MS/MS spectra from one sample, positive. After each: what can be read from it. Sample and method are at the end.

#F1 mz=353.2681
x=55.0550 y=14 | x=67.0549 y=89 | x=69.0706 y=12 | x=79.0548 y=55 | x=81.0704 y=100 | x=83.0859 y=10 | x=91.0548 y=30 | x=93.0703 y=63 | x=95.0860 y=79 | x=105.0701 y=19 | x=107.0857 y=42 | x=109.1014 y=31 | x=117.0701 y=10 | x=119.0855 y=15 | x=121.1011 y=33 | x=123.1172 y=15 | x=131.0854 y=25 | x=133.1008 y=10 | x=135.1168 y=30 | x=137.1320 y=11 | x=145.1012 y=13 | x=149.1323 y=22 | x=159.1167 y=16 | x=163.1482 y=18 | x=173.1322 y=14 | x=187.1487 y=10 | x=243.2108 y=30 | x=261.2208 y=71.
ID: A weak lead: MG 18:3, C21H36O4, [M+H]+. (p = 0.57). Collision energy 27.5.
Assigned peaks: 55.0550 C4H7+; 67.0549 C5H7+; 69.0706 C5H9+; 79.0548 C6H7+; 81.0704 C6H9+; 83.0859 C6H11+; 91.0548 C7H7+; 93.0703 C7H9+; 95.0860 C7H11+; 105.0701 C8H9+; 107.0857 C8H11+; 109.1014 C8H13+; 117.0701 C9H9+; 119.0855 C9H11+; 121.1011 C9H13+; 123.1172 C9H15+; 131.0854 C10H11+; 133.1008 C10H13+; 135.1168 C10H15+; 137.1320 C10H17+; 145.1012 C11H13+; 149.1323 C11H17+; 159.1167 C12H15+; 163.1482 C12H19+; 173.1322 C13H17+; 187.1487 C14H19+; 243.2108 C18H27+; 261.2208 C18H29O+ (C3H8O3 lost)

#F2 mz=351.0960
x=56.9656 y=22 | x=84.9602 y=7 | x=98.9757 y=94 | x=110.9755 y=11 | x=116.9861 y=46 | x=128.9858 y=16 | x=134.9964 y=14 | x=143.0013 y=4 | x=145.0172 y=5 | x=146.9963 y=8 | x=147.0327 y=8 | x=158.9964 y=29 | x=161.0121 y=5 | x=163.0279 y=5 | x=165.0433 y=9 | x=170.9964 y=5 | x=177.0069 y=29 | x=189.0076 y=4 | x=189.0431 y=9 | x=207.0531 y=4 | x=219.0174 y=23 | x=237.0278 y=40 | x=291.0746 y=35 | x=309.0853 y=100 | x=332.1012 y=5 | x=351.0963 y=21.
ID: Reads as calcium adduct ion (CaC12H23O9+). (p = 0.72). Collision energy 27.5.

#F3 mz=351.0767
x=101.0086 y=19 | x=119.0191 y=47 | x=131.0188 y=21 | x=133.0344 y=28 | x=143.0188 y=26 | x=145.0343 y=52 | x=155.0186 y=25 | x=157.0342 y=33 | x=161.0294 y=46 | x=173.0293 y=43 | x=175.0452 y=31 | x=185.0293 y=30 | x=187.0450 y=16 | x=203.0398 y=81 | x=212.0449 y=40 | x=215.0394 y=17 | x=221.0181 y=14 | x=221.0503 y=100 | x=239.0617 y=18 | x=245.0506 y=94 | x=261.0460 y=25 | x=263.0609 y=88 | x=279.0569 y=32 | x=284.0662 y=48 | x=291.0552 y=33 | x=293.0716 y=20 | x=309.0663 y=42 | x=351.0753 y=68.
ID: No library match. No confident formula. Precursor loses C2H2O to 309.0663, C2H4O2 to 291.0552, C6H8O6 to 175.0452. Collision energy 27.5.

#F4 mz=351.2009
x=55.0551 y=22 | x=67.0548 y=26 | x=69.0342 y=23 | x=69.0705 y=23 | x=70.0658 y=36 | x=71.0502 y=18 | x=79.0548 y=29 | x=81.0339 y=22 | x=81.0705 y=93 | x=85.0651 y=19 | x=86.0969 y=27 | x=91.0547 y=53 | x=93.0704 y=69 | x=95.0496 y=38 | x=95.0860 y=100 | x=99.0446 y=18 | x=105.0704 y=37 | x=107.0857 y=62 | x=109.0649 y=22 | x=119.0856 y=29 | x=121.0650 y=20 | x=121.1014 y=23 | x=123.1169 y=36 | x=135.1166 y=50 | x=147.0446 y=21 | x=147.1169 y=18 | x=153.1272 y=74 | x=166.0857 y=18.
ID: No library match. No confident formula. Low-mass fragments fit 153.1272 C10H17O+, 147.1169 C11H15+, 135.1166 C10H15+, 123.1169 C9H15+, 121.1014 C9H13+, 121.0650 C8H9O+, 119.0856 C9H11+, 109.0649 C7H9O+, 107.0857 C8H11+, 105.0704 C8H9+, 99.0446 C5H7O2+, 95.0860 C7H11+, 95.0496 C6H7O+, 93.0704 C7H9+, 91.0547 C7H7+, 86.0969 C5H12N+, 85.0651 C5H9O+, 81.0339 C5H5O+. Often a marker: 91.0547 (benzyl or tropylium), 86.0969 (leucine or isoleucine immonium); isomers are possible. Collision energy 27.5.

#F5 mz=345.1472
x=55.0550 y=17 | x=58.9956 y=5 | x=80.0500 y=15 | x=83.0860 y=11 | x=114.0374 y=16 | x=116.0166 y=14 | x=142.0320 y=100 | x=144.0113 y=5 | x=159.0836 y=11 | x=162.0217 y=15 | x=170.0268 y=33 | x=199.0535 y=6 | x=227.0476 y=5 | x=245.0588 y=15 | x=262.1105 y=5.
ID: Best ion formula, uncertain: C15H25N2O5S+. (p = 0.73). Collision energy 27.5.
Assigned peaks: 55.0550 C4H7+; 58.9956 C2H3S+; 80.0500 C5H6N+; 83.0860 C6H11+; 114.0374 C5H8NS+; 116.0166 C4H6NOS+; 142.0320 C6H8NOS+; 144.0113 C5H6NO2S+; 159.0836 C8H15OS+; 162.0217 C5H8NO3S+; 170.0268 C7H8NO2S+; 199.0535 C8H11N2O2S+; 245.0588 C9H13N2O4S+; 262.1105 C11H20NO4S+ (C4H5NO lost)

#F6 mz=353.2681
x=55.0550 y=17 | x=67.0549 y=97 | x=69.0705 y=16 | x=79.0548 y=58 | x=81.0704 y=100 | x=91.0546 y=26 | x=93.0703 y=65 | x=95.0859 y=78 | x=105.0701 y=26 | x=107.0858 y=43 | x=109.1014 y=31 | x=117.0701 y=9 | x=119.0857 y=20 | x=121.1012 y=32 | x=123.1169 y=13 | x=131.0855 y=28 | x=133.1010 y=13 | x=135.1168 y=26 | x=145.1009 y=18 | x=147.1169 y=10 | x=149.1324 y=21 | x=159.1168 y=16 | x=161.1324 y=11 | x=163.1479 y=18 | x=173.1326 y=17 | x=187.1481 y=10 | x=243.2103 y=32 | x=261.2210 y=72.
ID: A weak lead: MG 18:3, C21H36O4, [M+H]+. (p = 0.57). Collision energy 27.5.
Assigned peaks: 55.0550 C4H7+; 67.0549 C5H7+; 69.0705 C5H9+; 79.0548 C6H7+; 81.0704 C6H9+; 91.0546 C7H7+; 93.0703 C7H9+; 95.0859 C7H11+; 105.0701 C8H9+; 107.0858 C8H11+; 109.1014 C8H13+; 117.0701 C9H9+; 119.0857 C9H11+; 121.1012 C9H13+; 123.1169 C9H15+; 131.0855 C10H11+; 133.1010 C10H13+; 135.1168 C10H15+; 145.1009 C11H13+; 147.1169 C11H15+; 149.1324 C11H17+; 159.1168 C12H15+; 161.1324 C12H17+; 163.1479 C12H19+; 173.1326 C13H17+; 187.1481 C14H19+; 243.2103 C18H27+; 261.2210 C18H29O+ (C3H8O3 lost)

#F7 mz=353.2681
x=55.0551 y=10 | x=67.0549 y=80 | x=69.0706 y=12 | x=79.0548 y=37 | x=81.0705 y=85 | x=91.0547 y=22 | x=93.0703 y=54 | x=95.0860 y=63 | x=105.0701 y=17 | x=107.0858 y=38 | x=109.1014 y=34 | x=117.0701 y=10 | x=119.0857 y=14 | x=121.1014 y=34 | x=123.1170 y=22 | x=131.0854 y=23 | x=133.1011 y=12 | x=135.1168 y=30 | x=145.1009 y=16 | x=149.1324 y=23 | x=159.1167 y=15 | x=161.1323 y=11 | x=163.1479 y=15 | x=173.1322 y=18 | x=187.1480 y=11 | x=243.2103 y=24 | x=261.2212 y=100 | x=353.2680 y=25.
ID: A weak lead: MG 18:3, C21H36O4, [M+H]+. (p = 0.57). Collision energy 27.5.
Assigned peaks: 55.0551 C4H7+; 67.0549 C5H7+; 69.0706 C5H9+; 79.0548 C6H7+; 81.0705 C6H9+; 91.0547 C7H7+; 93.0703 C7H9+; 95.0860 C7H11+; 105.0701 C8H9+; 107.0858 C8H11+; 109.1014 C8H13+; 117.0701 C9H9+; 119.0857 C9H11+; 121.1014 C9H13+; 123.1170 C9H15+; 131.0854 C10H11+; 133.1011 C10H13+; 135.1168 C10H15+; 145.1009 C11H13+; 149.1324 C11H17+; 159.1167 C12H15+; 161.1323 C12H17+; 163.1479 C12H19+; 173.1322 C13H17+; 187.1480 C14H19+; 243.2103 C18H27+; 261.2212 C18H29O+ (C3H8O3 lost); 353.2680 C21H37O4+ precursor

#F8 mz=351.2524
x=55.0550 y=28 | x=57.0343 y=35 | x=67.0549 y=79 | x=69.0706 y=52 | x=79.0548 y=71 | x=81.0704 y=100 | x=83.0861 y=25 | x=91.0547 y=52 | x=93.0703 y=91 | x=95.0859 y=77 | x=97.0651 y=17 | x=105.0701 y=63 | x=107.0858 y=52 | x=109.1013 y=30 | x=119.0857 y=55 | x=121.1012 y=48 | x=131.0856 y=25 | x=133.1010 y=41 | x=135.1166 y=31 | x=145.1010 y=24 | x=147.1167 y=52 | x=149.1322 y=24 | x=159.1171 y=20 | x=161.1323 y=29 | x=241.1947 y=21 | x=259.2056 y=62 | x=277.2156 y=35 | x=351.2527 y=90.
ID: A weak lead: MG 18:3;O, C21H36O5, [M+H-H2O]+. (p = 0.64). Collision energy 27.5.
Assigned peaks: 55.0550 C4H7+; 57.0343 C3H5O+; 67.0549 C5H7+; 69.0706 C5H9+; 79.0548 C6H7+; 81.0704 C6H9+; 83.0861 C6H11+; 91.0547 C7H7+; 93.0703 C7H9+; 95.0859 C7H11+; 97.0651 C6H9O+; 105.0701 C8H9+; 107.0858 C8H11+; 109.1013 C8H13+; 119.0857 C9H11+; 121.1012 C9H13+; 131.0856 C10H11+; 133.1010 C10H13+; 135.1166 C10H15+; 145.1010 C11H13+; 147.1167 C11H15+; 149.1322 C11H17+; 159.1171 C12H15+; 161.1323 C12H17+; 241.1947 C18H25+; 259.2056 C18H27O+ (C3H8O3 lost); 277.2156 C18H29O2+ (C3H6O2 lost); 351.2527 C21H35O4+ precursor

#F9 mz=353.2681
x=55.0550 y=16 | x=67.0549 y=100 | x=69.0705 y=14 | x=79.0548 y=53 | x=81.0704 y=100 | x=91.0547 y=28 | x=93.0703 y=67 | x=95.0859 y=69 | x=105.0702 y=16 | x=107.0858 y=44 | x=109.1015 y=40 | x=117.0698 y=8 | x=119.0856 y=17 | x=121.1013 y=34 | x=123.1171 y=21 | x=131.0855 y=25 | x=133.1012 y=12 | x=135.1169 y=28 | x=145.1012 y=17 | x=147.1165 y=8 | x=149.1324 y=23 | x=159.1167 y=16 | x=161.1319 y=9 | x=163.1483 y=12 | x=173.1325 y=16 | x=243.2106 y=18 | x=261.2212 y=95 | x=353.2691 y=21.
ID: A weak lead: MG 18:3, C21H36O4, [M+H]+. (p = 0.57). Collision energy 27.5.
Assigned peaks: 55.0550 C4H7+; 67.0549 C5H7+; 69.0705 C5H9+; 79.0548 C6H7+; 81.0704 C6H9+; 91.0547 C7H7+; 93.0703 C7H9+; 95.0859 C7H11+; 105.0702 C8H9+; 107.0858 C8H11+; 109.1015 C8H13+; 117.0698 C9H9+; 119.0856 C9H11+; 121.1013 C9H13+; 123.1171 C9H15+; 131.0855 C10H11+; 133.1012 C10H13+; 135.1169 C10H15+; 145.1012 C11H13+; 147.1165 C11H15+; 149.1324 C11H17+; 159.1167 C12H15+; 161.1319 C12H17+; 163.1483 C12H19+; 173.1325 C13H17+; 243.2106 C18H27+; 261.2212 C18H29O+ (C3H8O3 lost); 353.2691 C21H37O4+ precursor

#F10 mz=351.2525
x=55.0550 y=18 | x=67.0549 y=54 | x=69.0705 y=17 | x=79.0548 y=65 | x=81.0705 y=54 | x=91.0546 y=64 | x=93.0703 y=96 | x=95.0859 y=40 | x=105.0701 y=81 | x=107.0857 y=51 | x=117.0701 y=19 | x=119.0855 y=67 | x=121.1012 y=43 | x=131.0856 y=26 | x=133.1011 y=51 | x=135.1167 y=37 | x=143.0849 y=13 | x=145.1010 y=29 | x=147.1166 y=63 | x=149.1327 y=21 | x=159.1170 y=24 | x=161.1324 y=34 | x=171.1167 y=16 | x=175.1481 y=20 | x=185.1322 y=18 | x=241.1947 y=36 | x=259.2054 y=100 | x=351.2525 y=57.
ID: A weak lead: MG 18:4, C21H34O4, [M+H]+. (p = 0.69). Collision energy 27.5.
Assigned peaks: 55.0550 C4H7+; 67.0549 C5H7+; 69.0705 C5H9+; 79.0548 C6H7+; 81.0705 C6H9+; 91.0546 C7H7+; 93.0703 C7H9+; 95.0859 C7H11+; 105.0701 C8H9+; 107.0857 C8H11+; 117.0701 C9H9+; 119.0855 C9H11+; 121.1012 C9H13+; 131.0856 C10H11+; 133.1011 C10H13+; 135.1167 C10H15+; 143.0849 C11H11+; 145.1010 C11H13+; 147.1166 C11H15+; 149.1327 C11H17+; 159.1170 C12H15+; 161.1324 C12H17+; 171.1167 C13H15+; 175.1481 C13H19+; 185.1322 C14H17+; 241.1947 C18H25+; 259.2054 C18H27O+ (C3H8O3 lost); 351.2525 C21H35O4+ precursor

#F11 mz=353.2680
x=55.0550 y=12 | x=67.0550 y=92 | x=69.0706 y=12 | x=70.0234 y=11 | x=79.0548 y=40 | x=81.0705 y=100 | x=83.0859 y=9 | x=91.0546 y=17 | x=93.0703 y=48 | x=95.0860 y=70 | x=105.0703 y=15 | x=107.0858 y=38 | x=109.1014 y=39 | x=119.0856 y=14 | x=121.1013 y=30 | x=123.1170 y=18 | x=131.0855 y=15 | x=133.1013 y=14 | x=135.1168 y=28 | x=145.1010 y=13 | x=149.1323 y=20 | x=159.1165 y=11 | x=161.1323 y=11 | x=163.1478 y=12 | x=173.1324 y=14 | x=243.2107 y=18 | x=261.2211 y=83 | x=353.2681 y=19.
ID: A weak lead: MG 18:3, C21H36O4, [M+H]+. (p = 0.57). Collision energy 27.5.
Assigned peaks: 55.0550 C4H7+; 67.0550 C5H7+; 69.0706 C5H9+; 79.0548 C6H7+; 81.0705 C6H9+; 83.0859 C6H11+; 91.0546 C7H7+; 93.0703 C7H9+; 95.0860 C7H11+; 105.0703 C8H9+; 107.0858 C8H11+; 109.1014 C8H13+; 119.0856 C9H11+; 121.1013 C9H13+; 123.1170 C9H15+; 131.0855 C10H11+; 133.1013 C10H13+; 135.1168 C10H15+; 145.1010 C11H13+; 149.1323 C11H17+; 159.1165 C12H15+; 161.1323 C12H17+; 163.1478 C12H19+; 173.1324 C13H17+; 243.2107 C18H27+; 261.2211 C18H29O+ (C3H8O3 lost); 353.2681 C21H37O4+ precursor

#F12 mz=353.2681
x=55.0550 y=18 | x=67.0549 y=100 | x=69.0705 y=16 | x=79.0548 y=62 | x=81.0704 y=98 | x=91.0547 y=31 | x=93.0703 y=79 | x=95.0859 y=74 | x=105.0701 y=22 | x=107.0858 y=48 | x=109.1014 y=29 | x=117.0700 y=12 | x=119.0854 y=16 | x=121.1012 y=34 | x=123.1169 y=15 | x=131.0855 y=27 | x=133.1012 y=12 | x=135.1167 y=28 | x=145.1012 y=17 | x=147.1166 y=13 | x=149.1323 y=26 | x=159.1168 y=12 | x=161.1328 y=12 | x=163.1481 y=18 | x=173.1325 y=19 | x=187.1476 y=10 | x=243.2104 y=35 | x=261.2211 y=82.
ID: A weak lead: MG 18:3, C21H36O4, [M+H]+. (p = 0.57). Collision energy 27.5.
Assigned peaks: 55.0550 C4H7+; 67.0549 C5H7+; 69.0705 C5H9+; 79.0548 C6H7+; 81.0704 C6H9+; 91.0547 C7H7+; 93.0703 C7H9+; 95.0859 C7H11+; 105.0701 C8H9+; 107.0858 C8H11+; 109.1014 C8H13+; 117.0700 C9H9+; 119.0854 C9H11+; 121.1012 C9H13+; 123.1169 C9H15+; 131.0855 C10H11+; 133.1012 C10H13+; 135.1167 C10H15+; 145.1012 C11H13+; 147.1166 C11H15+; 149.1323 C11H17+; 159.1168 C12H15+; 161.1328 C12H17+; 163.1481 C12H19+; 173.1325 C13H17+; 187.1476 C14H19+; 243.2104 C18H27+; 261.2211 C18H29O+ (C3H8O3 lost)

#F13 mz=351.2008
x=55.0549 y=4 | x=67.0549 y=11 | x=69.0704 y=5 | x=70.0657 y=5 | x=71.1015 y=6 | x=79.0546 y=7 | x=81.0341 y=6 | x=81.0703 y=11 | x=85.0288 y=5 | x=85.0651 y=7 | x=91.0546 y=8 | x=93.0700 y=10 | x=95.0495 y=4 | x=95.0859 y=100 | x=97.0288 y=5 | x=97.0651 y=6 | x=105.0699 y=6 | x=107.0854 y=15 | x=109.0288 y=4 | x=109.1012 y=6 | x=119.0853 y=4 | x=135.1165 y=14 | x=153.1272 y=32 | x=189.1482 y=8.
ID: C16H31O8+; most likely C16H30O8 as [M+H]+. No structure assigned. (p = 0.71). Collision energy 27.5.
Assigned peaks: 55.0549 C4H7+; 67.0549 C5H7+; 69.0704 C5H9+; 79.0546 C6H7+; 81.0341 C5H5O+; 81.0703 C6H9+; 85.0288 C4H5O2+; 85.0651 C5H9O+; 91.0546 C7H7+; 93.0700 C7H9+; 95.0495 C6H7O+; 95.0859 C7H11+; 97.0288 C5H5O2+; 97.0651 C6H9O+; 105.0699 C8H9+; 107.0854 C8H11+; 109.0288 C6H5O2+; 109.1012 C8H13+; 119.0853 C9H11+; 135.1165 C10H15+; 153.1272 C10H17O+; 189.1482 C10H21O3+

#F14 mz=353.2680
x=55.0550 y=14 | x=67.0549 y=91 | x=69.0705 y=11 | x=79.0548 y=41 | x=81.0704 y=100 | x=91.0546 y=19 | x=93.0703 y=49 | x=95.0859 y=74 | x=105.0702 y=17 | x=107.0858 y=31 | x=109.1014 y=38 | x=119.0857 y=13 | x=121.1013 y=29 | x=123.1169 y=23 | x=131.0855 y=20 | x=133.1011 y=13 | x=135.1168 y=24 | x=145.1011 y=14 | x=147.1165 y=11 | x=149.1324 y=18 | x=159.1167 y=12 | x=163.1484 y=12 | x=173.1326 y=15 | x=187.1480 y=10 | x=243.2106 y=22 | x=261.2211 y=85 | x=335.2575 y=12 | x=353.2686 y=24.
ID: A weak lead: MG 18:3, C21H36O4, [M+H]+. (p = 0.57). Collision energy 27.5.
Assigned peaks: 55.0550 C4H7+; 67.0549 C5H7+; 69.0705 C5H9+; 79.0548 C6H7+; 81.0704 C6H9+; 91.0546 C7H7+; 93.0703 C7H9+; 95.0859 C7H11+; 105.0702 C8H9+; 107.0858 C8H11+; 109.1014 C8H13+; 119.0857 C9H11+; 121.1013 C9H13+; 123.1169 C9H15+; 131.0855 C10H11+; 133.1011 C10H13+; 135.1168 C10H15+; 145.1011 C11H13+; 147.1165 C11H15+; 149.1324 C11H17+; 159.1167 C12H15+; 163.1484 C12H19+; 173.1326 C13H17+; 187.1480 C14H19+; 243.2106 C18H27+; 261.2211 C18H29O+ (C3H8O3 lost); 335.2575 C21H35O3+ (H2O lost); 353.2686 C21H37O4+ precursor

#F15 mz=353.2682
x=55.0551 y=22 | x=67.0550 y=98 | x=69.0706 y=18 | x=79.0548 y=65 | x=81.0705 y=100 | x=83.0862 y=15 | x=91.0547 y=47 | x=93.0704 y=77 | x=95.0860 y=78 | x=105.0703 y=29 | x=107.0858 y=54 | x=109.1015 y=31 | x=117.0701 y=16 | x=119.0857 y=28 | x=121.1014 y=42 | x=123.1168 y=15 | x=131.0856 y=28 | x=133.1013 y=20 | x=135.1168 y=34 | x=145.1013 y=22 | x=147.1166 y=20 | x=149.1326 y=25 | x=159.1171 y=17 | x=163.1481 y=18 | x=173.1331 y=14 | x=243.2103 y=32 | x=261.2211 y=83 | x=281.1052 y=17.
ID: A weak lead: MG 18:3, C21H36O4, [M+H]+. (p = 0.57). Collision energy 27.5.
Assigned peaks: 55.0551 C4H7+; 67.0550 C5H7+; 69.0706 C5H9+; 79.0548 C6H7+; 81.0705 C6H9+; 83.0862 C6H11+; 91.0547 C7H7+; 93.0704 C7H9+; 95.0860 C7H11+; 105.0703 C8H9+; 107.0858 C8H11+; 109.1015 C8H13+; 117.0701 C9H9+; 119.0857 C9H11+; 121.1014 C9H13+; 123.1168 C9H15+; 131.0856 C10H11+; 133.1013 C10H13+; 135.1168 C10H15+; 145.1013 C11H13+; 147.1166 C11H15+; 149.1326 C11H17+; 159.1171 C12H15+; 163.1481 C12H19+; 173.1331 C13H17+; 243.2103 C18H27+; 261.2211 C18H29O+ (C3H8O3 lost)

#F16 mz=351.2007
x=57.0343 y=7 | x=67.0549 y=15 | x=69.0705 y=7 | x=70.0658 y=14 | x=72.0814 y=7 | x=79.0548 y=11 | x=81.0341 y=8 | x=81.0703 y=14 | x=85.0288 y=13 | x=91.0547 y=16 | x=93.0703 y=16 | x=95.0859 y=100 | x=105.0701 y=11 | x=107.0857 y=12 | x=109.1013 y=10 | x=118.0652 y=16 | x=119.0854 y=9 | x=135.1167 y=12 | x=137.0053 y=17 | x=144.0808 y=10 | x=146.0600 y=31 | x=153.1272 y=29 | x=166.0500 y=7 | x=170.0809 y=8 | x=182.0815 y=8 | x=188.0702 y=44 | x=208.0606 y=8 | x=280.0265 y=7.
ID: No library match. No confident formula. Low-mass fragments fit 170.0809 C8H12NO3+, 153.1272 C10H17O+, 144.0808 C10H10N+, 135.1167 C10H15+, 119.0854 C9H11+, 118.0652 C8H8N+, 109.1013 C8H13+, 107.0857 C8H11+, 105.0701 C8H9+, 95.0859 C7H11+, 93.0703 C7H9+, 91.0547 C7H7+, 85.0288 C4H5O2+, 81.0703 C6H9+, 79.0548 C6H7+. Often a marker: 91.0547 (benzyl or tropylium); isomers are possible. Collision energy 27.5.

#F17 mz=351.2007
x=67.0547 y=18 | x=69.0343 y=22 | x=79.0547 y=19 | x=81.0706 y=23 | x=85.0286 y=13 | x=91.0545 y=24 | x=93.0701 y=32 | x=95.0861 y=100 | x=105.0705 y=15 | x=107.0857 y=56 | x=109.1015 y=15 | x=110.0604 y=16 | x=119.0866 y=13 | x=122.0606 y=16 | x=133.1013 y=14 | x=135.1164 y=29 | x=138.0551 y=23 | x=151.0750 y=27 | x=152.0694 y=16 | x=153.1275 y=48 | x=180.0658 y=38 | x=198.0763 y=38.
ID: Best ion formula, uncertain: C16H31O8+. (p = 0.79). Collision energy 27.5.
Structure candidates for C16H30O8 [M+H]+, most likely first: 13% p-Menthane-2,8,9-triol 9-glucoside, CC1CCC(C(C)(O)COC2OC(CO)C(O)C(O)C2O)CC1O; 8% CC(C)C1CC(O)C(COC2OC(CO)C(O)C(O)C2O)CC1O; 5% CC(CO)C1CCC(C)C(O)(OC2OC(CO)C(O)C(O)C2O)C1; 3% CC(C)(O)C1CCC(C)(O)C(OC2OC(CO)C(O)C(O)C2O)C1; 71% something else
Assigned peaks: 67.0547 C5H7+; 69.0343 C4H5O+; 79.0547 C6H7+; 81.0706 C6H9+; 85.0286 C4H5O2+; 91.0545 C7H7+; 93.0701 C7H9+; 95.0861 C7H11+; 105.0705 C8H9+; 107.0857 C8H11+; 109.1015 C8H13+; 119.0866 C9H11+; 133.1013 C10H13+; 135.1164 C10H15+; 151.0750 C9H11O2+; 153.1275 C10H17O+

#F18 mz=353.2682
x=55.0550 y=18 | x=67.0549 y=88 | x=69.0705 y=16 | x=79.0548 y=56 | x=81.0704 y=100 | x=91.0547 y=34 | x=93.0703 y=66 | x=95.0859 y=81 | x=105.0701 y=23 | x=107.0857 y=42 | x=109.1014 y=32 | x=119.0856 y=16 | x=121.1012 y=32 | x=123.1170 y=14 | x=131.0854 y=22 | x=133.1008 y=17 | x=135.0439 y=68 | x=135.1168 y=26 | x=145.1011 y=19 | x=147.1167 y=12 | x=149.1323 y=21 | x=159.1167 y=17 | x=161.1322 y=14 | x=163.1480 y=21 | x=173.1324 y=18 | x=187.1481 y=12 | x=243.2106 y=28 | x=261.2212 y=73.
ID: A weak lead: MG 18:3, C21H36O4, [M+H]+. (p = 0.57). Collision energy 27.5.
Assigned peaks: 55.0550 C4H7+; 67.0549 C5H7+; 69.0705 C5H9+; 79.0548 C6H7+; 81.0704 C6H9+; 91.0547 C7H7+; 93.0703 C7H9+; 95.0859 C7H11+; 105.0701 C8H9+; 107.0857 C8H11+; 109.1014 C8H13+; 119.0856 C9H11+; 121.1012 C9H13+; 123.1170 C9H15+; 131.0854 C10H11+; 133.1008 C10H13+; 135.0439 C8H7O2+; 135.1168 C10H15+; 145.1011 C11H13+; 147.1167 C11H15+; 149.1323 C11H17+; 159.1167 C12H15+; 161.1322 C12H17+; 163.1480 C12H19+; 173.1324 C13H17+; 187.1481 C14H19+; 243.2106 C18H27+; 261.2212 C18H29O+ (C3H8O3 lost)

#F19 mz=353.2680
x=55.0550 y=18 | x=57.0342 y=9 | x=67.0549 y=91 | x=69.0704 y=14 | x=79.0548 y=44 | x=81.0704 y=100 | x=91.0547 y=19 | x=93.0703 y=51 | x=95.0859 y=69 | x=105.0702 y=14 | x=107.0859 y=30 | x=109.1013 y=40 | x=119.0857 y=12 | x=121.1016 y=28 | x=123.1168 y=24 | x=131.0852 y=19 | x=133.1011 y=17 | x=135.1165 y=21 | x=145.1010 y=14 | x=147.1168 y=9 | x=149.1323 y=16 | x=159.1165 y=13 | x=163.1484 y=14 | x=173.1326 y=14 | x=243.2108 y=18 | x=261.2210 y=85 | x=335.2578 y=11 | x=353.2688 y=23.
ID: A weak lead: MG 18:3, C21H36O4, [M+H]+. (p = 0.57). Collision energy 27.5.
Assigned peaks: 55.0550 C4H7+; 57.0342 C3H5O+; 67.0549 C5H7+; 69.0704 C5H9+; 79.0548 C6H7+; 81.0704 C6H9+; 91.0547 C7H7+; 93.0703 C7H9+; 95.0859 C7H11+; 105.0702 C8H9+; 107.0859 C8H11+; 109.1013 C8H13+; 119.0857 C9H11+; 121.1016 C9H13+; 123.1168 C9H15+; 131.0852 C10H11+; 133.1011 C10H13+; 135.1165 C10H15+; 145.1010 C11H13+; 147.1168 C11H15+; 149.1323 C11H17+; 159.1165 C12H15+; 163.1484 C12H19+; 173.1326 C13H17+; 243.2108 C18H27+; 261.2210 C18H29O+ (C3H8O3 lost); 335.2578 C21H35O3+ (H2O lost); 353.2688 C21H37O4+ precursor

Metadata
Study organism: Catalpa ovata
Mass spectrometer: Q Exactive
Dataset: Reference metabolome of Catalpa ovata, several tissues, redundant spectra removed
